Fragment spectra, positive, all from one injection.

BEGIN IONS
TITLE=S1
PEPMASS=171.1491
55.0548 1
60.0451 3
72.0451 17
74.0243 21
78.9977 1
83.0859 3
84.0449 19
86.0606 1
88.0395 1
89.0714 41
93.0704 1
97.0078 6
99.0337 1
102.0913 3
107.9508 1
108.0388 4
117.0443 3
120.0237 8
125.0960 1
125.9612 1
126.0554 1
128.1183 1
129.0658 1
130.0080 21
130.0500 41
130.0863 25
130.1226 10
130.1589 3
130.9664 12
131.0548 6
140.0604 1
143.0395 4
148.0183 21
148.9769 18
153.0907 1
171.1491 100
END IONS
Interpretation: Tentative composition C9H19N2O+. May be an in-source fragment. RT = 10.9 min

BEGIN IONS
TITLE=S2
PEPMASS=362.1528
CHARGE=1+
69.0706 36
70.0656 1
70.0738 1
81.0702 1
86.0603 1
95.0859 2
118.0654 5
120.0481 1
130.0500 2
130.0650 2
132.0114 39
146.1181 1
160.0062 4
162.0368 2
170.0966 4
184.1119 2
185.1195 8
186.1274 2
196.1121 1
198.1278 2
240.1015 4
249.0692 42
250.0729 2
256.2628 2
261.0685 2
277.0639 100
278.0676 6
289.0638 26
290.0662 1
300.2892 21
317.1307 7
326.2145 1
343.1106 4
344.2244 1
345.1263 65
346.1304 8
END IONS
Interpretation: Reads as metal adduct ion. Estimated probability 0.51. RT = 10.9 min

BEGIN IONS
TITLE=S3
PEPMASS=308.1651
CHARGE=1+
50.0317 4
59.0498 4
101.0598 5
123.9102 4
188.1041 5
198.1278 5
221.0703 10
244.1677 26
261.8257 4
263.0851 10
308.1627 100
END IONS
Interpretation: Low-mass fragments fit 101.0598 C5H9O2+, 59.0498 C3H7O+. RT = 10.9 min

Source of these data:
The study covers: Maribacter ulvicola strain DSM 15366, Algoriphagus sp. PR1, Zobellia uliginosa, Labrenzia sp. 011
Sample: extract: SPE with methanol steps (20, 50, 100%); medium: marine broth
Project: SPE extracts of four marine bacteria cultured in marine broth
